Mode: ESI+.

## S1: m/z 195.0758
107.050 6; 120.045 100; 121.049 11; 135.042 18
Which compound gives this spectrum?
Likely 4-Aminohippuric acid, Nc1ccc(C(=O)NCC(=O)O)cc1 (C9H10N2O3, [M+H]+). Likely class: Benzene and substituted derivatives. Observed at 50 s.
Candidates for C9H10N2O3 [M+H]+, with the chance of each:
- 4-Aminohippuric acid, Nc1ccc(C(=O)NCC(=O)O)cc1 0.71
- not listed 0.29
Assigned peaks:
- 107.050: C7H7O+ loss of C2H4N2O2
- 120.045: C7H6NO+ from *C(=O)c1ccc(N)cc1
- 135.042: C8H7O2+ loss of CH4N2O

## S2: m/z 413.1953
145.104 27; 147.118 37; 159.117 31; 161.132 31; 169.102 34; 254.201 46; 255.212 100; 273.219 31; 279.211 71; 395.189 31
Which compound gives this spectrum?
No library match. Formula: undetermined. By mass alone: 159.117 C12H15+. Observed at 232 s.

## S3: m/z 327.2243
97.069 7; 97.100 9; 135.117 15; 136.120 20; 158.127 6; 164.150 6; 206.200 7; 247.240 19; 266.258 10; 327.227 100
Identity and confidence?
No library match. Formula: undetermined. By mass alone: 135.117 C10H15+, 97.100 C7H13+. Observed at 457 s.

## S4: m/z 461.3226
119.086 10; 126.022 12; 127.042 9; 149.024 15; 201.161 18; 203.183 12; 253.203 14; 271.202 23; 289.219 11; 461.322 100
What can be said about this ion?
Ion formula probably C28H45O5+. A better scan would help confirm this. Observed at 295 s.

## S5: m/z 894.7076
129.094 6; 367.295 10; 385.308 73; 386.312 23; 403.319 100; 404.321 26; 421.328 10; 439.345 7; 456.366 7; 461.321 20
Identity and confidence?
Ion formula probably C52H96NO10+. This ion alone may not settle the call. Observed at 294 s.
Assigned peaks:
- 367.295: C26H39O+
- 385.308: C26H41O2+
- 403.319: C26H43O3+
- 421.328: C26H45O4+
- 456.366: C26H50NO5+

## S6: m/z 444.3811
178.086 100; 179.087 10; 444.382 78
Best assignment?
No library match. Tentative formulas, best first: C29H50NO2+ (score 0.72, explains 72%). Top candidate: [M+H]+ of C29H49NO2. Observed at 524 s.

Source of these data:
Source given for the study: animalia
Acquired on: maXis
Preparation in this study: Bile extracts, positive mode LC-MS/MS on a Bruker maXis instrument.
Method: positive mode LC-MS/MS, maXis
Material: bile
Project: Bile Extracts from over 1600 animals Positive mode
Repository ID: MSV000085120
